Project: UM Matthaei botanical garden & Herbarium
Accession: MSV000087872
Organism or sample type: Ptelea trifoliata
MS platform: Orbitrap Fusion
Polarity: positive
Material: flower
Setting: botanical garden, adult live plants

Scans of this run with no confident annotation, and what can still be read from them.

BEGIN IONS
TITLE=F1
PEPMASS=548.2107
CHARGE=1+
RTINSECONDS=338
548.2097 100 precursor
370.1620 64 C19H25NNaO5+
368.1477 2
346.1644 30 C19H24NO5+
272.1284 2
END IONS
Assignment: Tentative composition C25H35NNaO11+. Another ion of the same compound would help confirm this.

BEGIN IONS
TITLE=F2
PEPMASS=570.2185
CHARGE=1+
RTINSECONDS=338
322.1645 100 C17H24NO5+
304.1539 13 C17H22NO4+
248.0912 11 C13H14NO4+
193.0856 2
END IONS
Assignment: Tentative composition C26H36NO13+.

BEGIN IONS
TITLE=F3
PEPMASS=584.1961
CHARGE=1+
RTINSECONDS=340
584.1978 12 precursor
566.1828 5
552.1710 16 C25H30NO13+ (loss of CH4O)
534.1605 3
498.1977 15 C23H32NO11+ (loss of C3H2O3)
466.1712 5 C22H28NO10+
336.1435 34 C17H22NO6+
318.1335 14 C17H20NO5+
316.1537 14 C18H22NO4+
304.1176 100 C16H18NO5+
276.1223 25 C15H18NO4+
276.0879 2
234.0753 3
END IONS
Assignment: C26H34NO14+; most likely C26H33NO14 as [M+H]+. No structure assigned.
Candidates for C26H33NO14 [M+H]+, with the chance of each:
C=CC1C(OC2OC(COC(=O)CC(=O)O)C(O)C(O)C2O)OC=C(C(=O)OC)C1CCc1cc(OC)c[n+]([O-])c1 (in silico) (0.10)
something else (0.90)

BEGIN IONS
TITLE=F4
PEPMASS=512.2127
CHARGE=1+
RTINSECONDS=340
391.1951 3
350.1591 100 C18H24NO6+
335.6817 4
332.1495 17 C18H22NO5+
316.1512 5
297.1836 7 C20H25O2+
276.0861 16 C14H14NO5+
264.0862 3
260.1660 4
78.9130 3
53.0237 2
END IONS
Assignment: C24H34NO11+; most likely C24H33NO11 as [M+H]+. No structure assigned.

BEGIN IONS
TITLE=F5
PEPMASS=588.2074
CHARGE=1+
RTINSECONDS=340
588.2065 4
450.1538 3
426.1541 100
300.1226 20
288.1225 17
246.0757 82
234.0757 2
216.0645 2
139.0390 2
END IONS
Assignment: Mass differences fit C6H10O5 to 426.1541. Formula candidates: C29H34NO12+ (score 0.74, explains 100%). Under C29H34NO12+: fragments: 426.1541 C23H24NO7+, 300.1226 C17H18NO4+, 288.1225 C16H18NO4+, 246.0757 C13H12NO4+.

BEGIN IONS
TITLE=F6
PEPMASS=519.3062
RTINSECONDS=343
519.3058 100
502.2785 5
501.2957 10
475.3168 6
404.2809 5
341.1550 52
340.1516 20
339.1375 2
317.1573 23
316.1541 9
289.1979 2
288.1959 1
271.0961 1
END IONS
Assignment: Mass differences fit H2O to 501.2957, CO2 to 475.3168.

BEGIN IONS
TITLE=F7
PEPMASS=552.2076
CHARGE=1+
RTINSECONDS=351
552.2074 35 precursor
508.2174 76 C25H34NO10+ (loss of CO2)
496.1429 5 C22H26NO12+ (loss of C4H8)
476.1894 2
466.2049 4
420.1296 3
304.1541 86 C17H22NO4+
300.1228 3
290.1381 3
290.1019 9 C15H16NO5+
286.1435 100 C17H20NO3+
248.0915 27 C13H14NO4+
234.0759 18 C12H12NO4+
85.0289 3
END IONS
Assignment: C26H34NO12+; most likely C26H33NO12 as [M+H]+. No structure assigned.

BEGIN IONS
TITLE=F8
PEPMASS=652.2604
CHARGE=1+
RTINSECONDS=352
350.1593 21 C18H24NO6+
332.1489 100 C18H22NO5+
304.1902 20 C18H26NO3+
288.1255 5
259.9578 4
101.0282 4
94.0211 5
END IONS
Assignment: Tentative composition C31H42NO14+. Another ion of the same compound would help confirm this.

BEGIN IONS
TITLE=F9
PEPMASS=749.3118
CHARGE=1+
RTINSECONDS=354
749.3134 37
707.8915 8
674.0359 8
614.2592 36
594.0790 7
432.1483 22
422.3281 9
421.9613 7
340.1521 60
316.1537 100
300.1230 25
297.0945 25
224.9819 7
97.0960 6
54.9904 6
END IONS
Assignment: No annotation.

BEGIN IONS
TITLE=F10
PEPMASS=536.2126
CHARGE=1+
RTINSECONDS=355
536.2103 3 precursor
518.2014 18 C26H32NO10+ (loss of H2O)
306.1335 12 C16H20NO5+
288.1227 100 C16H18NO4+
234.0763 5 C12H12NO4+
END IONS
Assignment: Tentative composition C26H34NO11+.

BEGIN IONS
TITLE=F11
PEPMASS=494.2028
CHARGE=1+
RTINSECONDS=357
494.2015 100 precursor
476.1907 18 C24H30NO9+ (loss of H2O)
458.1807 44 C24H28NO8+ (loss of 2 H2O)
440.1745 3
430.1854 3
426.1544 5 C23H24NO7+ (loss of CH8O3)
422.1596 7 C24H24NO6+ (loss of H8O4)
412.1769 3
398.1610 8 C22H24NO6+ (loss of C2H8O4)
366.1343 9 C21H20NO5+
328.1541 4 C19H22NO4+
318.1700 8 C18H24NO4+
316.1553 5 C18H22NO4+
302.1384 6 C17H20NO4+
301.1279 3
300.1223 4 C17H18NO4+
286.1077 10 C16H16NO4+
264.8016 3
262.1071 79 C14H16NO4+
250.1068 5 C13H16NO4+
247.0834 2
236.0913 4 C12H14NO4+
231.0882 10 C13H13NO3+•
58.9749 2
END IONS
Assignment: C24H32NO10+; most likely C24H31NO10 as [M+H]+. No structure assigned.

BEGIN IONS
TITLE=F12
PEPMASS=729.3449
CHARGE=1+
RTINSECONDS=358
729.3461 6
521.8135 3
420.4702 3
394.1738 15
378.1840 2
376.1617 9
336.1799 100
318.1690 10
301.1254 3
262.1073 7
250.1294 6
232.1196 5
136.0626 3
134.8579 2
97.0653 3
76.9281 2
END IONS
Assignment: Formula candidates: C34H53N2O15+ (score 0.11, explains 84%).

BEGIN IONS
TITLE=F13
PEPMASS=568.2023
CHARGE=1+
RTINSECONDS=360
320.1489 100 C17H22NO5+
302.1384 13 C17H20NO4+
246.0758 16 C13H12NO4+
END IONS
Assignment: Tentative composition C26H34NO13+.

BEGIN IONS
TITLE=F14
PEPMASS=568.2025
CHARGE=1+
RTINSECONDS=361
320.1490 100 C17H22NO5+
302.1384 12 C17H20NO4+
246.0758 16 C13H12NO4+
END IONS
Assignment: Tentative composition C26H34NO13+.

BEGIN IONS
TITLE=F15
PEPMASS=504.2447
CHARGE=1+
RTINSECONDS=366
487.1861 6
468.1447 4
431.1988 8
317.1569 8
316.1547 7
303.1072 5 C13H19O8+
301.1244 5
300.1224 96
274.0090 5
246.0752 38 C13H12NO4+
238.1580 4 C17H20N+
231.0497 77 C9H11O7+
213.0393 21 C9H9O6+
203.1804 6 C15H23+
159.0648 30 C7H11O4+
145.0500 4 C6H9O4+
141.0540 6 C7H9O3+
129.1275 100 C8H17O+
127.0391 22 C6H7O3+
111.0443 43 C6H7O2+
109.0287 6 C6H5O2+
97.0289 7 C5H5O2+
86.0321 5
83.0495 5 C5H7O+
82.9253 5
73.0654 94 C4H9O+
57.0706 8 C4H9+
55.0550 68 C4H7+
END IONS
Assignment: The ion is C23H38NO11+. A better scan would help confirm this.

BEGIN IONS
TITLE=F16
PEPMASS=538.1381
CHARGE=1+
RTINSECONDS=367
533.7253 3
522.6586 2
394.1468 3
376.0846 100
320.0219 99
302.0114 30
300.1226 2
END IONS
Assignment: Tentative composition C20H28NO16+. A better scan would help confirm this.

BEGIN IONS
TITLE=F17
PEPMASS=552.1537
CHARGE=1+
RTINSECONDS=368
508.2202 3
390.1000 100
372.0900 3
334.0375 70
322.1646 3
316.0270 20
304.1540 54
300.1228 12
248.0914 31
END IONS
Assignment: Mass differences fit C6H10O5 to 390.1000. Formula candidates: C19H31NNaO16+ (score 0.65, explains 92%); C25H30NO11S+ (score 0.24, explains 92%). If right, neutral C19H31NO16, [M+Na]+. Under C19H31NNaO16+: main product ions: 390.1000 C13H21NNaO11+, 334.0375 C9H13NNaO11+, 316.0270 C9H11NNaO10+, 304.1540 C17H22NO4+, 300.1228 C17H18NO4+, 248.0914 C13H14NO4+.

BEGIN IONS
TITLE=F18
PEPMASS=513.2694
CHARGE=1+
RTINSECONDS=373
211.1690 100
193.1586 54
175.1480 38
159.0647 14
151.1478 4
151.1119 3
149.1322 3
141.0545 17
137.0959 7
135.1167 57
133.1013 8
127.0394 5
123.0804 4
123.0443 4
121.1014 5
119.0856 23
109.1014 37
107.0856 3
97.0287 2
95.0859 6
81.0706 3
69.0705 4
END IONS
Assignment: Formula candidates: C26H41O10+ (score 0.85, explains 100%). Under C26H41O10+: fragments: 211.1690 C13H23O2+, 193.1586 C13H21O+, 175.1480 C13H19+, 159.0647 C7H11O4+, 141.0545 C7H9O3+, 137.0959 C9H13O+, 135.1167 C10H15+, 133.1013 C10H13+, 127.0394 C6H7O3+, 123.0443 C7H7O2+, 121.1014 C9H13+, 119.0856 C9H11+, 109.1014 C8H13+, 95.0859 C7H11+.

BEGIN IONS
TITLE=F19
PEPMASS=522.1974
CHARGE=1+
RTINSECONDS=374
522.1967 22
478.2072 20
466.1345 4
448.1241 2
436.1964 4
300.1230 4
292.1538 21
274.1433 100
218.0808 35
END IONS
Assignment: Mass differences fit CO2 to 478.2072. Formula candidates: C25H32NO11+ (score 0.86, explains 94%); C26H36NO6S2+ (score 0.10, explains 94%). If right, neutral C25H28O11, [M+NH4]+. Under C25H32NO11+: main product ions: 478.2072 C24H32NO9+, 436.1964 C22H30NO8+, 300.1230 C17H18NO4+, 292.1538 C16H22NO4+, 274.1433 C16H20NO3+, 218.0808 C12H12NO3+.
